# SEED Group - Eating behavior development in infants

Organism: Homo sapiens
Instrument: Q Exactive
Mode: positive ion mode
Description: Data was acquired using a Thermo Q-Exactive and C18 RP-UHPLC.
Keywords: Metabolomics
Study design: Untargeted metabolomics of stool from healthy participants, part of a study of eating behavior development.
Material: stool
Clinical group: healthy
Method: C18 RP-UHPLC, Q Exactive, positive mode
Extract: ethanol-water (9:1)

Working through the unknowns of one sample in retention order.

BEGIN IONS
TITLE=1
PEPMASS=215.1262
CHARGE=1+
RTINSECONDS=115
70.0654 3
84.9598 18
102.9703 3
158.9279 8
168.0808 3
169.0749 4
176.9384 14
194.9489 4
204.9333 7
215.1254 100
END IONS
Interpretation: Likely inorganic or metal-containing ion. This scan alone may not settle the call. Estimated probability 0.78.

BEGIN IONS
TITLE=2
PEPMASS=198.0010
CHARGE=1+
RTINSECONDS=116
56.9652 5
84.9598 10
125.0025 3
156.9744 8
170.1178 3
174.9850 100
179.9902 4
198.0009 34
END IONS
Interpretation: Probably not a sample metabolite as such: calcium adduct ion, CaC5H8N3OS+. Estimated probability 0.62.

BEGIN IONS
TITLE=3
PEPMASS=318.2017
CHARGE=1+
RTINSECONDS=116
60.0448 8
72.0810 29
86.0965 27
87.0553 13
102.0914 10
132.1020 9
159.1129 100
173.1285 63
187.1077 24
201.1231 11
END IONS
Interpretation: Tentatively Ser-Val-Leu, CC(C)CC(NC(=O)C(NC(=O)C(N)CO)C(C)C)C(=O)O or a related isomer (C14H27N3O5, [M+H]+). Class: Carboxylic acids and derivatives. Estimated probability 0.52.
Assigned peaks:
- m/z 60.0448 C2H6NO+
- m/z 72.0810 C4H10N+
- m/z 86.0965 C5H12N+
- m/z 87.0553 C3H7N2O+
- m/z 102.0914 C5H12NO+
- m/z 132.1020 C6H14NO2+ loss of C8H14N2O3
- m/z 159.1129 C7H15N2O2+ loss of C7H13NO3
- m/z 173.1285 C8H17N2O2+ loss of C6H11NO3
- m/z 187.1077 C8H15N2O3+ loss of C6H13NO2
- m/z 201.1231 C9H17N2O3+ loss of C5H11NO2
Possible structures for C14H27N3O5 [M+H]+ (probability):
- 20% Ser-Val-Ile, CCC(C)C(NC(=O)C(NC(=O)C(N)CO)C(C)C)C(=O)O
- 15% Ser-Val-Leu, CC(C)CC(NC(=O)C(NC(=O)C(N)CO)C(C)C)C(=O)O
- 7% Ser-Leu-Val, CC(C)CC(NC(=O)C(N)CO)C(=O)NC(C(=O)O)C(C)C
- 58% not listed

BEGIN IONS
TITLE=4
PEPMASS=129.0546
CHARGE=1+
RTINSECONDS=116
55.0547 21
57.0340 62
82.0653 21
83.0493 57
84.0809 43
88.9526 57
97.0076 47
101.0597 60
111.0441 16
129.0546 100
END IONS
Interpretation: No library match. Formula: undetermined. Mass differences fit H2O to 111.0441, CO to 101.0597, CH2O2 to 83.0493, C2H2O3 to 55.0547. By mass alone: 101.0597 C5H9O2+, 83.0493 C5H7O+, 57.0340 C3H5O+, 55.0547 C4H7+.

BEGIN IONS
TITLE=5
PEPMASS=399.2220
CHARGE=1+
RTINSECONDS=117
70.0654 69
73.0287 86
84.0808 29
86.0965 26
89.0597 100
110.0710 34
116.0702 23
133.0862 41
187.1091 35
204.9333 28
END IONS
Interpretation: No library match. Formula: undetermined. By mass alone: 116.0702 C5H10NO2+, 110.0710 C5H8N3+, 89.0597 C4H9O2+, 86.0965 C5H12N+, 84.0808 C5H10N+, 73.0287 C3H5O2+, 70.0654 C4H8N+. Possible markers: 110.0710 (histidine immonium), 89.0597 (polyethylene glycol unit), 86.0965 (leucine or isoleucine immonium).

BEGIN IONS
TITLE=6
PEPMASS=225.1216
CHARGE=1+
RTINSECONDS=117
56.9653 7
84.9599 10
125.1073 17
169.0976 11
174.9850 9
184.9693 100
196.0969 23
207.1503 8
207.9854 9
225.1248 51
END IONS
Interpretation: Ion formula probably C9H18N2NaO3+. This ion alone may not settle the call.

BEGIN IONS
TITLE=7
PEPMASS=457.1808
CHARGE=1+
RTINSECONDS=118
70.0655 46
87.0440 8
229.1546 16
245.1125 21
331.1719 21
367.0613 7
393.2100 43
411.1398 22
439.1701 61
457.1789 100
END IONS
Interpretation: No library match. Formula: undetermined. Mass differences fit H2O to 439.1701, C2H6O to 411.1398. By mass alone: 87.0440 C4H7O2+, 70.0655 C4H8N+. Possible markers: 70.0655 (proline immonium).

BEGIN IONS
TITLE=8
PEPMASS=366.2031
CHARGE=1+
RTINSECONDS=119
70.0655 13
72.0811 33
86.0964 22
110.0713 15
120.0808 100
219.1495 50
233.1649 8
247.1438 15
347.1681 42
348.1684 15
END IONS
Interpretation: Tentatively Thr-Phe-Val, CC(C)C(NC(=O)C(Cc1ccccc1)NC(=O)C(N)C(C)O)C(=O)O or a related isomer (C18H27N3O5, [M+H]+). Estimated probability 0.51.
Assigned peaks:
- m/z 70.0655 C4H8N+
- m/z 72.0811 C4H10N+
- m/z 86.0964 C5H12N+
- m/z 110.0713 C5H8N3+
- m/z 120.0808 C8H10N+
- m/z 219.1495 C13H19N2O+ loss of C5H9NO4
- m/z 233.1649 C14H21N2O+ loss of C4H7NO4
- m/z 247.1438 C14H19N2O2+ loss of C4H9NO3
- m/z 348.1684 C18H24N2O5+•

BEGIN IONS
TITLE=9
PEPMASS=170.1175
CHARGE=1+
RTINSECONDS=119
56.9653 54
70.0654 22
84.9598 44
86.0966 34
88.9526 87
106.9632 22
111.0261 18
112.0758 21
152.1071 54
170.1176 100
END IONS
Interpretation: Ion C9H16NO2+, likely [M+H]+ of C9H15NO2; structure open.

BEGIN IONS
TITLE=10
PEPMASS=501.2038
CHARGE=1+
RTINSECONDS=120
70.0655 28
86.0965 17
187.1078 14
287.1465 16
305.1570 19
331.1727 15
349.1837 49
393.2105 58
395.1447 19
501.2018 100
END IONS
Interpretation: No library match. Formula: undetermined. By mass alone: 86.0965 C5H12N+, 70.0655 C4H8N+. Possible markers: 86.0965 (leucine or isoleucine immonium), 70.0655 (proline immonium).

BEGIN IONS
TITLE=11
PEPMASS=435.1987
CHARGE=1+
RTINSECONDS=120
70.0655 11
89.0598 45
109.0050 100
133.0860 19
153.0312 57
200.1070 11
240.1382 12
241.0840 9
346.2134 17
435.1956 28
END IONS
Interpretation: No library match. Formula: undetermined. By mass alone: 89.0598 C4H9O2+, 70.0655 C4H8N+. Possible markers: 89.0598 (polyethylene glycol unit).

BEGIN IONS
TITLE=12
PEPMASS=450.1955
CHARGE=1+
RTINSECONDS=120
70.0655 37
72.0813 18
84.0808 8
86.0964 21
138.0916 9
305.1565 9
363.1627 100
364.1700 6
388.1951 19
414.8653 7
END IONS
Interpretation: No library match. Formula: undetermined. By mass alone: 138.0916 C8H12NO+, 86.0964 C5H12N+, 84.0808 C5H10N+, 72.0813 C4H10N+, 70.0655 C4H8N+. Possible markers: 86.0964 (leucine or isoleucine immonium), 70.0655 (proline immonium).

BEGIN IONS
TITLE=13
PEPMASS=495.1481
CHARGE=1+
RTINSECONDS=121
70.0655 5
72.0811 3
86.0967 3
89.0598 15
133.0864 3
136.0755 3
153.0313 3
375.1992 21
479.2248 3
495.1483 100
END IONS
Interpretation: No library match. Formula: undetermined. By mass alone: 89.0598 C4H9O2+, 86.0967 C5H12N+, 72.0811 C4H10N+, 70.0655 C4H8N+. Possible markers: 89.0598 (polyethylene glycol unit), 86.0967 (leucine or isoleucine immonium), 70.0655 (proline immonium).

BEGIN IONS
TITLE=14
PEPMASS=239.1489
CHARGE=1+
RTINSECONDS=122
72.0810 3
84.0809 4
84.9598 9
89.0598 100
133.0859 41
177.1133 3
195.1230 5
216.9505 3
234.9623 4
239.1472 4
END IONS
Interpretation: Likely pentaethylene glycol, OCCOCCOCCOCCOCCO (C10H22O6, [M+H]+). Class: Organooxygen compounds. Estimated probability 0.85.
Assigned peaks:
- m/z 89.0598 C4H9O2+ from *CCOCCO
- m/z 195.1230 C8H19O5+ loss of C2H4O
- m/z 239.1472 C10H23O6+ (precursor)
Possible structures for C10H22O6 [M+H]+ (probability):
- 85% pentaethylene glycol, OCCOCCOCCOCCOCCO
- 15% not listed

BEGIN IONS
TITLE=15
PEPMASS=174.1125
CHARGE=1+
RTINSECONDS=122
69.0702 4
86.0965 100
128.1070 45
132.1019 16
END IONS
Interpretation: Tentatively N-acetyl-l-leucine, CC(=O)NC(CC(C)C)C(=O)O or a related isomer (C8H15NO3, [M+H]+). Class: Carboxylic acids and derivatives. Estimated probability 0.64.
Assigned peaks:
- m/z 69.0702 C5H9+ loss of C3H7NO3
- m/z 86.0965 C5H12N+ loss of C3H4O3
- m/z 128.1070 C7H14NO+ loss of CH2O2
- m/z 132.1019 C6H14NO2+ loss of C2H2O
Possible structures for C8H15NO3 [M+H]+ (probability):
- 64% N-acetyl-l-leucine, CC(=O)NC(CC(C)C)C(=O)O
- 6% N-Acetyl-allo-isoleucine, CCC(C)C(NC(C)=O)C(=O)O
- 6% N-acetyl-d-norleucine, CCCCC(NC(C)=O)C(=O)O
- 24% not listed
